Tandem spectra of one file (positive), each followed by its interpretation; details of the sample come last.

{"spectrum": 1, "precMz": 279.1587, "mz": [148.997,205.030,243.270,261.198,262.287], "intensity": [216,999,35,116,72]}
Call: Ion formula C16H23O4+; adduct and structure open. A better scan would help confirm this. Much of the strong signal is not assigned to this ion. Observed at 8.4 min.

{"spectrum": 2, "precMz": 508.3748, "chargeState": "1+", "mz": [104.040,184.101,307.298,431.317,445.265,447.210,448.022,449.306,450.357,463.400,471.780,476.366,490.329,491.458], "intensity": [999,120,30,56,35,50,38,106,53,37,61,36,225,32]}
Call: Best ion formula, uncertain: C26H55NO6P+. Observed at 8.4 min.

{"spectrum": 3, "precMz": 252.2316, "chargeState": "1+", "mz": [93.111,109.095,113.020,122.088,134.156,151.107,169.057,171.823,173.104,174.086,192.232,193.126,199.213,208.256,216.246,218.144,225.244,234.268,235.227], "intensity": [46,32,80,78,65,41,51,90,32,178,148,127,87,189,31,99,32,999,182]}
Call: Best ion formula, uncertain: C16H30NO+. A better scan would help confirm this. Observed at 8.5 min.

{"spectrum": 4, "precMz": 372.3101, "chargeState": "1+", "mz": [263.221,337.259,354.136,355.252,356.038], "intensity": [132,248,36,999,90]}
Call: Ion formula C21H42NO4+; adduct and structure open. Much of the strong signal is not assigned to this ion. Observed at 8.5 min.

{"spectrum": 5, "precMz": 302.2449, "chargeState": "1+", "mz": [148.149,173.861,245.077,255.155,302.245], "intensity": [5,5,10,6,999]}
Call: Ion formula C18H33NNaO+; adduct and structure open. Another ion of the same compound would help confirm this. Observed at 8.6 min.

{"spectrum": 6, "precMz": 546.3521, "chargeState": "1+", "mz": [146.982,341.305,363.288,487.280,546.354], "intensity": [999,705,33,982,203], "assignment": ["C2H5NaO4P+","C21H41O3+","","C23H45NaO7P+","C26H54NNaO7P+ (precursor)"]}
Call: Likely the lipid LPC 18:0 (C26H54NO7P, [M+Na]+). Estimated probability 0.74. Observed at 8.6 min.

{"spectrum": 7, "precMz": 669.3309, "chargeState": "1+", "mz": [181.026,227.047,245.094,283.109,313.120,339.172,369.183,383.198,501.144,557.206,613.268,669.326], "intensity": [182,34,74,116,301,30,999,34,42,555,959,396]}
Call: Precursor loses C4H8 to 613.268. Candidate ion formulas, none certain: C34H55O9P2+ 0.09. Observed at 8.8 min.

{"spectrum": 8, "precMz": 279.1587, "mz": [149.023], "intensity": [999], "assignment": ["C8H5O3+"]}
Call: Likely formula C16H22O4 ([M+H]+, ion C16H23O4+). Class: Benzene and substituted derivatives. Estimated probability 0.87. Observed at 8.9 min.
Structure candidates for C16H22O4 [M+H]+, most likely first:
Diisobutyl phthalate, CC(C)COC(=O)c1ccccc1C(=O)OCC(C)C: 0.27
Dibutyl phthalate, CCCCOC(=O)c1ccccc1C(=O)OCCCC: 0.07
Octyl hydrogen phthalate, CCCCCCCCOC(=O)c1ccccc1C(=O)O: 0.04
none of these: 0.62

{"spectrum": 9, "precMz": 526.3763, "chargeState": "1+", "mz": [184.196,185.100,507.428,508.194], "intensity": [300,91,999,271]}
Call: Ion formula C26H55NO7P+; adduct and structure open. The selected precursor is its M+2 isotope peak. Observed at 9.0 min.

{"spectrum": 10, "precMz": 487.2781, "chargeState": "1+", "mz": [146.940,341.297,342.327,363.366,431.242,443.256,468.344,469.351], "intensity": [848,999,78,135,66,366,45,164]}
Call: Best ion formula, uncertain: C23H45NaO7P+. A better scan would help confirm this. Observed at 9.1 min.

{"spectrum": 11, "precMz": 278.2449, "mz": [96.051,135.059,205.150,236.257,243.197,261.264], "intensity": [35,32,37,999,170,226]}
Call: Best ion formula, uncertain: C16H33NNaO+. Another ion of the same compound would help confirm this. Much of the strong signal is not assigned to this ion. Observed at 9.2 min.

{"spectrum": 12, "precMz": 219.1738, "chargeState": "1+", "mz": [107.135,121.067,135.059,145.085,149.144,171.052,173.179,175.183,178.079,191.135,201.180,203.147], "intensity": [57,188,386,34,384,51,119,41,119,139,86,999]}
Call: Best ion formula, uncertain: C15H23O+. A better scan would help confirm this. Much of the strong signal is not assigned to this ion. Observed at 9.2 min.

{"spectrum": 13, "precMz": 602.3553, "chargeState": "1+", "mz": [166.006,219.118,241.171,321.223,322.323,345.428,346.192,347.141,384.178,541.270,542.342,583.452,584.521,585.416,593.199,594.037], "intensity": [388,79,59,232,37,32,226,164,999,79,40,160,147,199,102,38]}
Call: Ion formula C34H49N3NaO5+; adduct and structure open. A better scan would help confirm this. Observed at 9.2 min.

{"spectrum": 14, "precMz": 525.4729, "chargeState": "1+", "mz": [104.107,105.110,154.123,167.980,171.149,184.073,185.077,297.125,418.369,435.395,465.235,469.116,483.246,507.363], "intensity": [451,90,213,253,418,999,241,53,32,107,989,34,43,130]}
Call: By mass alone: 171.149 C9H19N2O+, 154.123 C9H16NO+, 104.107 C5H14NO+. Possible markers: 104.107 (choline). Observed at 9.3 min.

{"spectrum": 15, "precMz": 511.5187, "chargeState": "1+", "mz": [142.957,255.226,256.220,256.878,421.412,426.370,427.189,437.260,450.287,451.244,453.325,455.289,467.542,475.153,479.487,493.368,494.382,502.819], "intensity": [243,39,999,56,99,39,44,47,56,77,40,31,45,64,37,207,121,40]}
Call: Best ion formula, uncertain: C32H67N2O2+. A better scan would help confirm this. Observed at 9.3 min.

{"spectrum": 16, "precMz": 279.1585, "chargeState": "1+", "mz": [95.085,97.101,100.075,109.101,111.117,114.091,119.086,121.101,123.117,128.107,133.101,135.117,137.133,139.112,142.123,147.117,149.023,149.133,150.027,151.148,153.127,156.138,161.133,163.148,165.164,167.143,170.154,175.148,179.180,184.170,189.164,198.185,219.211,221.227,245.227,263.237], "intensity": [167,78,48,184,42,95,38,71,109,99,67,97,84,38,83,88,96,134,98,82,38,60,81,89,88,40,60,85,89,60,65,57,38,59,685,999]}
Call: Likely formula C16H22O4 ([M+H]+, ion C16H23O4+). Much of the strong signal is not assigned to this ion. Observed at 9.3 min.

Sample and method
Organism or sample type: Homo sapiens
Study design: Plasma lipidomics of two patient cohorts sampled before and one hour after an intervention: exercise treadmill testing or a planned myocardial infarction. Each patient serves as their own control.
Sample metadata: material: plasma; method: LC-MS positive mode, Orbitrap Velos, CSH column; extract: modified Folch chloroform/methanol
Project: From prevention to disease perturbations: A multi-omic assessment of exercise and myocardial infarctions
